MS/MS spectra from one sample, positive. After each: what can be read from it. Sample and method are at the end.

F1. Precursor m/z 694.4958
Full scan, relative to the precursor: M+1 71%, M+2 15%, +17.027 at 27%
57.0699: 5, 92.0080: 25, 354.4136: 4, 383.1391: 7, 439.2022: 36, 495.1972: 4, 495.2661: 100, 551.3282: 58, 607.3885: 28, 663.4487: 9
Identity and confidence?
Small ions: 57.0699 C4H9+. Candidate ion formulas, none certain: C43H69NO4P+ (71% of fragment height). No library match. Observed at 1193 s. Energy setting: 30.

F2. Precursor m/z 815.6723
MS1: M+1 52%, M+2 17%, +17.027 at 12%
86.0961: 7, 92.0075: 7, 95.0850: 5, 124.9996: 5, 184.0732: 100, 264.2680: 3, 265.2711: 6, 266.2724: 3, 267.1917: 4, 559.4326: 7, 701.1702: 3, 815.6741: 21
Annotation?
Small ions: 95.0850 C7H11+, 86.0961 C5H12N+. Formula: undetermined. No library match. Observed at 1346 s. Energy setting: 30.

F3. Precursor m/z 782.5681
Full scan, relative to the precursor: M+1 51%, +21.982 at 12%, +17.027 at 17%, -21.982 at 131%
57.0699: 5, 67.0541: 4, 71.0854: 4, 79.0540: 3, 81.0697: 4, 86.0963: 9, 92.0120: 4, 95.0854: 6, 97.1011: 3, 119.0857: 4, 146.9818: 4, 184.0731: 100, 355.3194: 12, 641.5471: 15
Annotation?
Tentative composition C44H81NO8P+. Class: Glycerophospholipids. Observed at 1231 s. Energy setting: 30.
Annotated peaks: 641.5471 C42H73O4+ (loss of C2H8NO4P); 355.3194 C22H43O3+; 184.0731 C5H15NO4P+; 119.0857 C9H11+; 95.0854 C7H11+; 86.0963 C5H12N+; 57.0699 C4H9+

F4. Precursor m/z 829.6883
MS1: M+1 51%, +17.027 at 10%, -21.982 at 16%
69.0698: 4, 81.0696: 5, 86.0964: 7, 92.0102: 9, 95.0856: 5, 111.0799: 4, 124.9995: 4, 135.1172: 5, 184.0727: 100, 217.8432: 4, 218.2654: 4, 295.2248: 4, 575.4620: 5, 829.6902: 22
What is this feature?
Small ions: 86.0964 C5H12N+, 81.0696 C6H9+. Formula: undetermined. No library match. Observed at 1347 s. Energy setting: 30.

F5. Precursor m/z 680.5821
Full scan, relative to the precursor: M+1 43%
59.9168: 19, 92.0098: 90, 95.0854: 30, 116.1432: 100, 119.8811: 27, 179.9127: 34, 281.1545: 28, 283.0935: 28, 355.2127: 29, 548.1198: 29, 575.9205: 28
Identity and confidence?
Tentative composition C41H78NO6+. Observed at 1280 s. Energy setting: 30.

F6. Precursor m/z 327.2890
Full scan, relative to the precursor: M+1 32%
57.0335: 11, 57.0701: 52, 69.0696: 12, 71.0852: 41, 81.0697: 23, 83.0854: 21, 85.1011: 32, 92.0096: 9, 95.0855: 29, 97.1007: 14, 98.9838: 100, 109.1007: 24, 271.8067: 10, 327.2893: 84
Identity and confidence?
The ion is C20H39O3+. Observed at 1264 s. Energy setting: 30.
Annotated peaks: 327.2893 precursor; 109.1007 C8H13+; 97.1007 C7H13+; 95.0855 C7H11+; 85.1011 C6H13+; 83.0854 C6H11+; 81.0697 C6H9+; 71.0852 C5H11+; 69.0696 C5H9+; 57.0701 C4H9+; 57.0335 C3H5O+

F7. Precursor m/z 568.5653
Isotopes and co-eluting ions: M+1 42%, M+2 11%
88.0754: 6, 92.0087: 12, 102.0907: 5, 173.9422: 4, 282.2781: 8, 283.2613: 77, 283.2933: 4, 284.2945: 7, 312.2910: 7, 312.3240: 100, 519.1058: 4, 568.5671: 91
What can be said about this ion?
Ion C36H74NO3+, likely [M+NH4]+ of C36H70O3; structure open. Observed at 1238 s. Energy setting: 30.

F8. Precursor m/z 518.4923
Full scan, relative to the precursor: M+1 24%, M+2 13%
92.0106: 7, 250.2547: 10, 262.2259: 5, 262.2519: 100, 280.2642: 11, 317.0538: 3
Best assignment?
Ion C34H64NO2+, likely [M+H-H2O]+ of C34H65NO3; structure open. A better scan would help confirm this. Observed at 1159 s. Energy setting: 30.
Annotated peaks: 262.2519 C18H32N+

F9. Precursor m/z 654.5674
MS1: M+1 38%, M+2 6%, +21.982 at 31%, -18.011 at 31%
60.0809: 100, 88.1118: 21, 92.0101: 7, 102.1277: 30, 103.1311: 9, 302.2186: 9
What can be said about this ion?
Small ions: 102.1277 C6H16N+, 88.1118 C5H14N+, 60.0809 C3H10N+. Candidate ion formulas, none certain: C39H76NO6+ (79% of fragment height). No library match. Observed at 1258 s. Energy setting: 30.

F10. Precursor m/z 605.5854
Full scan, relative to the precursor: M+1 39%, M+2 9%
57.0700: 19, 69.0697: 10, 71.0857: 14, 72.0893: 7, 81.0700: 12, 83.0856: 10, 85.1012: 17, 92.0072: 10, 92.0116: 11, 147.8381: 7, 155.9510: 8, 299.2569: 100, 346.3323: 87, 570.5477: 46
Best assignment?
Mass differences fit H2O + NH3 to 570.5477. Small ions: 85.1012 C6H13+, 83.0856 C6H11+, 81.0700 C6H9+, 71.0857 C5H11+, 69.0697 C5H9+, 57.0700 C4H9+. Formula: undetermined. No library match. Observed at 1271 s. Energy setting: 30.

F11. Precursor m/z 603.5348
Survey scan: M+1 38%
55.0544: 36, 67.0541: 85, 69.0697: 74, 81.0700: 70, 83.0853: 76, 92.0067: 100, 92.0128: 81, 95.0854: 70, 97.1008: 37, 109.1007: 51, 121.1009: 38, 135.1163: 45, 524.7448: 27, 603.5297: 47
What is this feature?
The ion is C39H71O4+. Observed at 1218 s. Energy setting: 30.
Annotated peaks: 603.5297 precursor; 135.1163 C10H15+; 121.1009 C9H13+; 109.1007 C8H13+; 97.1008 C7H13+; 95.0854 C7H11+; 83.0853 C6H11+; 81.0700 C6H9+; 69.0697 C5H9+; 67.0541 C5H7+; 55.0544 C4H7+

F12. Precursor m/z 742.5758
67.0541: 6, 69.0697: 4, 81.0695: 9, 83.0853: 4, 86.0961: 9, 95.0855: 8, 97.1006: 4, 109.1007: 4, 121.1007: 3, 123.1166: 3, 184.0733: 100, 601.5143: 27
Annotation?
Ion C42H81NO7P+, likely [M+H]+ of C42H80NO7P; structure open. The spectrum may be mixed. Observed at 1178 s. Energy setting: 30.
Annotated peaks: 184.0733 C5H15NO4P+; 109.1007 C8H13+; 95.0855 C7H11+; 86.0961 C5H12N+; 83.0853 C6H11+; 81.0695 C6H9+; 69.0697 C5H9+; 67.0541 C5H7+

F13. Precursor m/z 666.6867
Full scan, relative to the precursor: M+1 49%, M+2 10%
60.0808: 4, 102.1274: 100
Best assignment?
Candidate ion formulas, none certain: C42H88N3O2+ (92% of fragment height). If C42H88N3O2+: peaks explained: 102.1274 C6H16N+, 60.0808 C3H10N+. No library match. Observed at 1286 s. Energy setting: 30.

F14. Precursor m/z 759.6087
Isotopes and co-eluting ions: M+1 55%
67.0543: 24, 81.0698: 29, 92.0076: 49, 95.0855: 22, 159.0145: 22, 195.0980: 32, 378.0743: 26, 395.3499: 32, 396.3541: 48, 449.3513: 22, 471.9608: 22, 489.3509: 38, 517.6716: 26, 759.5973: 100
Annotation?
The ion is C45H84NaO7+. Another ion of the same compound would help confirm this. Observed at 1328 s. Energy setting: 30.

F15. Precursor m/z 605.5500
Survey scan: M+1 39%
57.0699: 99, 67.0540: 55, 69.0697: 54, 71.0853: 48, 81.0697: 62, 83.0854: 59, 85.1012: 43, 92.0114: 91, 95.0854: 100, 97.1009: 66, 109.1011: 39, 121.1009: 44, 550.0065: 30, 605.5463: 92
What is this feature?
Ion C39H73O4+, likely [M+H-H2O]+ of C39H74O5; structure open. Class: Glycerolipids. Observed at 1262 s. Energy setting: 30.
Annotated peaks: 605.5463 precursor; 121.1009 C9H13+; 109.1011 C8H13+; 97.1009 C7H13+; 95.0854 C7H11+; 85.1012 C6H13+; 83.0854 C6H11+; 81.0697 C6H9+; 71.0853 C5H11+; 69.0697 C5H9+; 67.0540 C5H7+; 57.0699 C4H9+

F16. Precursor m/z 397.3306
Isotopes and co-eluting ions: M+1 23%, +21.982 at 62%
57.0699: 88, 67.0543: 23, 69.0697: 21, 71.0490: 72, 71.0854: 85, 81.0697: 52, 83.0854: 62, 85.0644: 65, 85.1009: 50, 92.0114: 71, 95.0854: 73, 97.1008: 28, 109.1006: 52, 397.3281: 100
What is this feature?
Tentative composition C24H45O4+. May be an in-source fragment. Observed at 1329 s. Energy setting: 30.
Annotated peaks: 397.3281 precursor; 109.1006 C8H13+; 97.1008 C7H13+; 95.0854 C7H11+; 85.1009 C6H13+; 85.0644 C5H9O+; 83.0854 C6H11+; 81.0697 C6H9+; 71.0854 C5H11+; 71.0490 C4H7O+; 69.0697 C5H9+; 67.0543 C5H7+; 57.0699 C4H9+

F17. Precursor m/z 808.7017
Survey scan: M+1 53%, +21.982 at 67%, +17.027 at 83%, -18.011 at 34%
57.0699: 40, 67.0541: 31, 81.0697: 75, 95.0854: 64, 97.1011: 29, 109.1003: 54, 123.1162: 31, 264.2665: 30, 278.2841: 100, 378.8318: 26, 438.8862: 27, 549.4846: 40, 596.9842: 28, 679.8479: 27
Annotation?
Tentative composition C49H94NO7+. Observed at 1353 s. Energy setting: 30.
Annotated peaks: 549.4846 C35H65O4+; 278.2841 C19H36N+; 123.1162 C9H15+; 109.1003 C8H13+; 97.1011 C7H13+; 95.0854 C7H11+; 81.0697 C6H9+; 67.0541 C5H7+; 57.0699 C4H9+

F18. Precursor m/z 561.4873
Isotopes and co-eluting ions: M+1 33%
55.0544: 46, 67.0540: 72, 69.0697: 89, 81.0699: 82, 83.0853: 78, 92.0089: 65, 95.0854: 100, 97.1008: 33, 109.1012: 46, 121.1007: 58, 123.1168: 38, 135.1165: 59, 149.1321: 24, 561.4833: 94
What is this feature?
Tentative composition C36H65O4+. Observed at 1227 s. Energy setting: 30.
Annotated peaks: 561.4833 precursor; 149.1321 C11H17+; 135.1165 C10H15+; 123.1168 C9H15+; 121.1007 C9H13+; 109.1012 C8H13+; 97.1008 C7H13+; 95.0854 C7H11+; 83.0853 C6H11+; 81.0699 C6H9+; 69.0697 C5H9+; 67.0540 C5H7+; 55.0544 C4H7+

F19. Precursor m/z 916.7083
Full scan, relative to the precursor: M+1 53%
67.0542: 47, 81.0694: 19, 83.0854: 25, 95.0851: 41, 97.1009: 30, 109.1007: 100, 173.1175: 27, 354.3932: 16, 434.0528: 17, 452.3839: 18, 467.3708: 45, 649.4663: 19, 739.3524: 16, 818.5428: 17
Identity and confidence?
Small ions: 109.1007 C8H13+, 97.1009 C7H13+, 95.0851 C7H11+, 83.0854 C6H11+, 81.0694 C6H9+, 67.0542 C5H7+. Formula: undetermined. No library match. Observed at 1335 s. Energy setting: 30.

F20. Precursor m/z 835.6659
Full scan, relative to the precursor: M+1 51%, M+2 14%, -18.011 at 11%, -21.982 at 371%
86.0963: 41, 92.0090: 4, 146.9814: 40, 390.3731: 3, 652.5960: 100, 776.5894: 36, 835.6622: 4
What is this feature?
The ion is C47H93N2NaO6P+. Class: Sphingolipids. Observed at 1293 s. Energy setting: 30.
Annotated peaks: 835.6622 precursor; 776.5894 C44H84NNaO6P+ (loss of C3H9N); 146.9814 C2H5NaO4P+; 86.0963 C5H12N+

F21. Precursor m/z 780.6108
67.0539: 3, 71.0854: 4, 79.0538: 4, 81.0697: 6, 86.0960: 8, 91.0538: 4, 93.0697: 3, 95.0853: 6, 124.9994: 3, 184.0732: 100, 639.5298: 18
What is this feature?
Small ions: 95.0853 C7H11+, 86.0960 C5H12N+, 81.0697 C6H9+. Formula: undetermined. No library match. The spectrum may be mixed. Observed at 1184 s. Energy setting: 30.

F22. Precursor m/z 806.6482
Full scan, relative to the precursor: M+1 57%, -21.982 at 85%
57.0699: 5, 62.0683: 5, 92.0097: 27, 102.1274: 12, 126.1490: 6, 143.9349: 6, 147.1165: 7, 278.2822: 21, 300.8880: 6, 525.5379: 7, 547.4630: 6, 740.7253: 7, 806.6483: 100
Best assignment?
The ion is C46H89NNaO8+. Another ion of the same compound would help confirm this. Observed at 1310 s. Energy setting: 30.

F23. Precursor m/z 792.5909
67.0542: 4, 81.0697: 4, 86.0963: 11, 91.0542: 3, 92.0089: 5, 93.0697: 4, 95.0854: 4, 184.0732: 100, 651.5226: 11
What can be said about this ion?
Likely the lipid PC O-38:6 (C46H82NO7P, [M+H]+). The spectrum may be mixed. Observed at 1157 s. Energy setting: 30.
Annotated peaks: 184.0732 C5H15NO4P+; 86.0963 C5H12N+; 81.0697 C6H9+; 67.0542 C5H7+

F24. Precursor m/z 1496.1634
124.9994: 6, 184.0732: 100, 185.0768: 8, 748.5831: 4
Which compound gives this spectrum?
Tentatively the lipid PC 33:0 (C41H82NO8P, [2M+H]+). Another ion of the same compound would help confirm this. Observed at 1213 s. Energy setting: 30.
Annotated peaks: 184.0732 C5H15NO4P+; 124.9994 C2H6O4P+

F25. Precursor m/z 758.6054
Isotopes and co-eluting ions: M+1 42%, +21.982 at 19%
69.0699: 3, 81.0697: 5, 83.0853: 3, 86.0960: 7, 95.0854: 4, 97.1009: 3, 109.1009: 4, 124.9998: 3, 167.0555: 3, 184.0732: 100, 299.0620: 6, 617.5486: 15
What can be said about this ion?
Tentative composition C43H85NO7P+. Class: Glycerophospholipids. Observed at 1240 s. Energy setting: 30.
Annotated peaks: 617.5486 C40H73O4+ (loss of C3H12NO3P); 184.0732 C5H15NO4P+; 86.0960 C5H12N+; 81.0697 C6H9+

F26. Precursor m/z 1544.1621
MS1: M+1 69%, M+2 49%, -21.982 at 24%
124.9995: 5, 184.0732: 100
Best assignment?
Tentative composition C86H165N2O16P2+. Observed at 1193 s. Energy setting: 30.
Annotated peaks: 184.0732 C5H15NO4P+; 124.9995 C2H6O4P+

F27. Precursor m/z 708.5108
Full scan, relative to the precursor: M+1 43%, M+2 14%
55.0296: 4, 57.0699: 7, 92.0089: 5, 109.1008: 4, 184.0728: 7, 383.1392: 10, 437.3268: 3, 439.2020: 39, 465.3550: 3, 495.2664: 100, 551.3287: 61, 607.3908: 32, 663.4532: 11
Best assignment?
Mass differences fit C2H7N to 663.4532. Small ions: 57.0699 C4H9+. Formula: undetermined. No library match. Observed at 1196 s. Energy setting: 30.

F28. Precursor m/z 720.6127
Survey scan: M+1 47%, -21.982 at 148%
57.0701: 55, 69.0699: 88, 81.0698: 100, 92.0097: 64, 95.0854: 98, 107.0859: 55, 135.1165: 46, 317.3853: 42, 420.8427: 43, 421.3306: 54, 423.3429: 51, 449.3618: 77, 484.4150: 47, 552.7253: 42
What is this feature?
Tentative composition C44H82NO6+. Observed at 1343 s. Energy setting: 30.
Annotated peaks: 449.3618 C28H49O4+; 421.3306 C26H45O4+; 135.1165 C10H15+; 107.0859 C8H11+; 95.0854 C7H11+; 81.0698 C6H9+; 69.0699 C5H9+; 57.0701 C4H9+

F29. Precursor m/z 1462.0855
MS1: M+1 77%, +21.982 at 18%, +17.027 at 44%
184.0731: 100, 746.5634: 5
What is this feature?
Tentatively the lipid PC 31:0 (C39H78NO8P, [2M+Na]+). Another ion of the same compound would help confirm this. Observed at 1168 s. Energy setting: 30.

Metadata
Sample origin: Mus musculus
Instrument: Thermo Q Exactive Orbitrap
Preparation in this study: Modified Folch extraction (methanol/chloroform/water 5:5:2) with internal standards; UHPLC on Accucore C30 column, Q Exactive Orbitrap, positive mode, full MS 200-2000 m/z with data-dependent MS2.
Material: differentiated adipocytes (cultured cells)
Strain: 3T3-L1
Genotype: wild type
Treatment: branched-chain fatty acid mix (iso-FA 16:0, iso-FA 17:0, anteiso-FA 17:0)
Dose: 100 uM
Time: 96 h
Study: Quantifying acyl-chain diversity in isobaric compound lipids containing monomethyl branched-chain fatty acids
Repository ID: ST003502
